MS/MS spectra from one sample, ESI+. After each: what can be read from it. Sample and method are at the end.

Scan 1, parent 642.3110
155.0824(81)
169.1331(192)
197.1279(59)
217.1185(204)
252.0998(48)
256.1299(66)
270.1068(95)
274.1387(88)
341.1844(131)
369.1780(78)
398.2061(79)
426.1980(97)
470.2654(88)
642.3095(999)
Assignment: C27H44N7O11+; most likely C27H43N7O11 as [M+H]+. No structure assigned. Confidence 0.74. RT 148 s.
Fragment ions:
- 642.3095 = C27H44N7O11+ (precursor)
- 398.2061 = C22H28N3O4+
- 369.1780 = C21H25N2O4+
- 341.1844 = C20H25N2O3+
- 270.1068 = C11H16N3O5+
- 256.1299 = C12H14N7+
- 252.0998 = C16H14NO2+
- 217.1185 = C10H13N6+
- 197.1279 = C10H17N2O2+
- 169.1331 = C9H17N2O+

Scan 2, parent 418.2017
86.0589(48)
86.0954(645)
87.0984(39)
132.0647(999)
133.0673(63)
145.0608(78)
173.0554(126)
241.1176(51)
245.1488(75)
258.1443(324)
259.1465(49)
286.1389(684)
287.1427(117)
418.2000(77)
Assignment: By mass alone: 132.0647 C5H10NO3+, 86.0954 C5H12N+. Possible markers: 86.0954 (leucine or isoleucine immonium). No formula scored well. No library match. RT 145 s.

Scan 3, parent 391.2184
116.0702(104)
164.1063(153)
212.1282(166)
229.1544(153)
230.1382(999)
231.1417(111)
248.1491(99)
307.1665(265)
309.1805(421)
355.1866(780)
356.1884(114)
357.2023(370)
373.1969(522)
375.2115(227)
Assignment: By mass alone: 164.1063 C10H14NO+, 116.0702 C5H10NO2+. No formula scored well. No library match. RT 147 s.

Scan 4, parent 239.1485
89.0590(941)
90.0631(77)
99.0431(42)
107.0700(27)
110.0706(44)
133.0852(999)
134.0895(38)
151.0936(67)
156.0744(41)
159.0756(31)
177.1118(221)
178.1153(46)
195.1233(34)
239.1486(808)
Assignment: [M+H]+ of C10H22O6; probably pentaethylene glycol, OCCOCCOCCOCCOCCO or a near isomer. Likely class: Organooxygen compounds. Confidence 0.79. RT 143 s.
Structure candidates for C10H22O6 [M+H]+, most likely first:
- 0.44 pentaethylene glycol, OCCOCCOCCOCCOCCO
- 0.56 something else
Fragment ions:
- 239.1486 = C10H23O6+ (precursor)
- 177.1118 = C8H17O4+ (loss of C2H6O2)
- 133.0852 = C6H13O3+
- 99.0431 = C5H7O2+
- 89.0590 = C4H9O2+

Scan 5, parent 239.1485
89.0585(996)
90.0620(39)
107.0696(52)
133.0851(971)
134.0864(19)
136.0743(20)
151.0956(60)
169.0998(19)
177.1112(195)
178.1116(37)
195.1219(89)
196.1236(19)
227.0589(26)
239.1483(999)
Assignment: [M+H]+ of C10H22O6; probably pentaethylene glycol, OCCOCCOCCOCCOCCO or a near isomer. Likely class: Organooxygen compounds. Confidence 0.81. RT 145 s.
Structure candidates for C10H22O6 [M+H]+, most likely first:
- 0.44 pentaethylene glycol, OCCOCCOCCOCCOCCO
- 0.56 something else
Fragment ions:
- 239.1483 = C10H23O6+ (precursor)
- 195.1219 = C8H19O5+ (loss of C2H4O)
- 177.1112 = C8H17O4+ (loss of C2H6O2)
- 151.0956 = C6H15O4+ (loss of C4H8O2)
- 133.0851 = C6H13O3+
- 107.0696 = C4H11O3+
- 89.0585 = C4H9O2+

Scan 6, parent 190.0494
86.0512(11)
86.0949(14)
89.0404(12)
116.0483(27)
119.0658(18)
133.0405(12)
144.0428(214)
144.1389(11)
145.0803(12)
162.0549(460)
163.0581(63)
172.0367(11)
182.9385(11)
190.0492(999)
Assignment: Tentatively Kynurenic acid, O=C(O)c1cc(=O)c2ccccc2[nH]1 (C10H7NO3, [M+H]+). A better scan would help confirm this. Confidence 0.54. RT 147 s.
Structure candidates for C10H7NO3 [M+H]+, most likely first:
- 0.54 Kynurenic acid, O=C(O)c1cc(=O)c2ccccc2[nH]1
- 0.10 8-hydroxy-2-quinolinecarboxylic acid, O=C(O)c1ccc2cccc(O)c2n1
- 0.36 something else
Fragment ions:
- 190.0492 = C10H8NO3+ (precursor)
- 162.0549 = C9H8NO2+ (loss of CO)
- 144.0428 = C9H6NO+ (loss of CH2O2)
- 116.0483 = C8H6N+ (loss of C2H2O3)

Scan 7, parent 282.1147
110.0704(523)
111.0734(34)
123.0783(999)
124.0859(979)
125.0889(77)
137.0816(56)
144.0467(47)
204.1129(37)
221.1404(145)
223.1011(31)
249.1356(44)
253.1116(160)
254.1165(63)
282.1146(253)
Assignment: By mass alone: 124.0859 C6H10N3+, 110.0704 C5H8N3+. Possible markers: 110.0704 (histidine immonium). No formula scored well. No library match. RT 140 s.

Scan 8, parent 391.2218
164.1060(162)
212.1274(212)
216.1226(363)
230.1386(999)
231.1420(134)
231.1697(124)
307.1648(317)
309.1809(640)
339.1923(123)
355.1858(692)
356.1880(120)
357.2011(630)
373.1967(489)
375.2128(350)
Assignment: No formula scored well. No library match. RT 148 s.

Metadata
Sample origin: Homo sapiens
Mass spectrometer: maXis impact HD
Sample: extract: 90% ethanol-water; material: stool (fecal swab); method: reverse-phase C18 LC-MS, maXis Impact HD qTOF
Title: American Gut Phase 1 - Metabolomics
